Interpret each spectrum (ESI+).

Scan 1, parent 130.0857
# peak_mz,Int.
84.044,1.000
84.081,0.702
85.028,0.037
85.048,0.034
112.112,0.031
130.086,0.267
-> [M+H]+ of C6H11NO2; best candidate, uncertain: Pipecolic acid, O=C(O)C1CCCCN1. Likely class: Carboxylic acids and derivatives. RT = 14 s.
Peaks:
- m/z 84.044 C4H6NO+ loss of C2H6O
- m/z 84.081 C5H10N+ loss of CH2O2
- m/z 130.086 precursor
Possible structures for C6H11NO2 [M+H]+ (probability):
- Pipecolic acid, O=C(O)C1CCCCN1: 70%
- none of these: 30%

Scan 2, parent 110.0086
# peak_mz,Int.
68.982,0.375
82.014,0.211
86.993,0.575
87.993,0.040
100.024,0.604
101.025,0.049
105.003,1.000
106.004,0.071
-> Reads as magnesium adduct ion (MgC3H4NO2+). RT = 13 s

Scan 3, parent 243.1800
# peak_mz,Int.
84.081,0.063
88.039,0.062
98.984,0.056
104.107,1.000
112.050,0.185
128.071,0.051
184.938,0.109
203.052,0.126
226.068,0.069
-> Fragments with one fitting formula: 128.071 C6H10NO2+, 112.050 C4H6N3O+, 104.107 C5H14NO+, 88.039 C3H6NO2+, 84.081 C5H10N+. Possible markers: 104.107 (choline). RT = 16 s

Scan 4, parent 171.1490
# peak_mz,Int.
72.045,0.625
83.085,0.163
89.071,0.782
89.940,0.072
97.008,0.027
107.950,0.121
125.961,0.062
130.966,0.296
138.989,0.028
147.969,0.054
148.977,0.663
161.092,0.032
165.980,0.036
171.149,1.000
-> [M+H]+ of C9H18N2O; best candidate, uncertain: 3-Cyclohexyl-1,1-dimethylurea, CN(C)C(=O)NC1CCCCC1. RT = 4 s.
Peaks:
- m/z 72.045 C3H6NO+ loss of C6H13N
- m/z 83.085 C6H11+ loss of C3H8N2O
- m/z 89.071 C3H9N2O+ loss of C6H10
- m/z 171.149 precursor
Possible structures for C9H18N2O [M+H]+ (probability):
- 3-Cyclohexyl-1,1-dimethylurea, CN(C)C(=O)NC1CCCCC1: 59%
- none of these: 41%

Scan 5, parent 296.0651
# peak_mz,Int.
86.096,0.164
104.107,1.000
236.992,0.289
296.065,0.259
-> Likely Glycero-3-phosphocholine, C[N+](C)(C)CCOP(=O)([O-])OCC(O)CO (C8H20NO6P, [M+K]+). Likely class: Glycerophospholipids. RT = 16 s.
Peaks:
- m/z 86.096 C5H12N+
- m/z 104.107 C5H14NO+ choline
- m/z 236.992 C5H11KO6P+ (piece *CCOP(=O)([O-])OCC(O)CO)
- m/z 296.065 precursor
Possible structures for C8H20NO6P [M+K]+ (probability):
- Glycero-3-phosphocholine, C[N+](C)(C)CCOP(=O)([O-])OCC(O)CO: 87%
- none of these: 13%

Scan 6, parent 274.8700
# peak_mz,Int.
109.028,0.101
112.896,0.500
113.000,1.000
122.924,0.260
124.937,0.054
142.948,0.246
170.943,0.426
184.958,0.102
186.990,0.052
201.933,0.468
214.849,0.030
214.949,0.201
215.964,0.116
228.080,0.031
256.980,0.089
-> Likely inorganic or metal-containing ion. This scan alone may not settle the call. RT = 15 s

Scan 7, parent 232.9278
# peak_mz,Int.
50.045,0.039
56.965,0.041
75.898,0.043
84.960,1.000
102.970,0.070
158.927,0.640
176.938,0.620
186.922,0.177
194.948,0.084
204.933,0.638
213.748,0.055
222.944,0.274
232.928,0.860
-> Likely inorganic or metal-containing ion. RT = 3 s

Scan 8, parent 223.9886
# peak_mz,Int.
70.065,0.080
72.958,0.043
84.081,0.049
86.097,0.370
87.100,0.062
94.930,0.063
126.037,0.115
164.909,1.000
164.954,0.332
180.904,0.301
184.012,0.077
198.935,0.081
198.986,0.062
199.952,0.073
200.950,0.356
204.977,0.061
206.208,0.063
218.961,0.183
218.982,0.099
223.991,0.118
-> Likely inorganic or metal-containing ion. RT = 14 s

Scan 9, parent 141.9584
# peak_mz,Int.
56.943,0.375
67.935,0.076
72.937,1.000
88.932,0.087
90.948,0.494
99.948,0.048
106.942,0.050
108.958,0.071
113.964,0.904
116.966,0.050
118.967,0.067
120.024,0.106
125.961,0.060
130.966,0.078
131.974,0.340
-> Likely inorganic or metal-containing ion. RT = 10 s

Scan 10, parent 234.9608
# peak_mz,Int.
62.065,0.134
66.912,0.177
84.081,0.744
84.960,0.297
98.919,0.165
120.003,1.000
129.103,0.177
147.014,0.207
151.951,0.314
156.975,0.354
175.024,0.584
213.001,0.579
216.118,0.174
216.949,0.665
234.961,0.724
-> Likely inorganic or metal-containing ion. This scan alone may not settle the call. RT = 13 s

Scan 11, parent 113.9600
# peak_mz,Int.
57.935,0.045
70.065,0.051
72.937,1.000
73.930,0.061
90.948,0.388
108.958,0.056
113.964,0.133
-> Likely inorganic or metal-containing ion. RT = 13 s

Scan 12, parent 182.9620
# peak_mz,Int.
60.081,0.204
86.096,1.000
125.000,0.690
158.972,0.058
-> Not annotated. RT = 14 s

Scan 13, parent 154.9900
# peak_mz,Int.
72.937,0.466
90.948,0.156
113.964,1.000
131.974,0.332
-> Likely inorganic or metal-containing ion. RT = 6 s

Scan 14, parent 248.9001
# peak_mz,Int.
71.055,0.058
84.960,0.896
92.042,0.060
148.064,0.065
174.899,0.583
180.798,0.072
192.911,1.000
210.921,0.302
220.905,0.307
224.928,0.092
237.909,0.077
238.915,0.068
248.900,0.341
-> Likely inorganic or metal-containing ion. RT = 4 s

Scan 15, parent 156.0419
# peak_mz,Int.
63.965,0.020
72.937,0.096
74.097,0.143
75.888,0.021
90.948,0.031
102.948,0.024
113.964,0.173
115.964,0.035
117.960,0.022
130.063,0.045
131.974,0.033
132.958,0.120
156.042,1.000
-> Likely inorganic or metal-containing ion. This scan alone may not settle the call. RT = 7 s

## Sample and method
Species: Mus musculus
Mass spectrometer: Q Exactive
Preparation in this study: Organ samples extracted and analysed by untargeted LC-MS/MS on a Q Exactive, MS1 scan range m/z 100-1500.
Material: lung
Sex: female
Study: ABX 3D Mouse Plates 22-28
Tags: 3DMouse
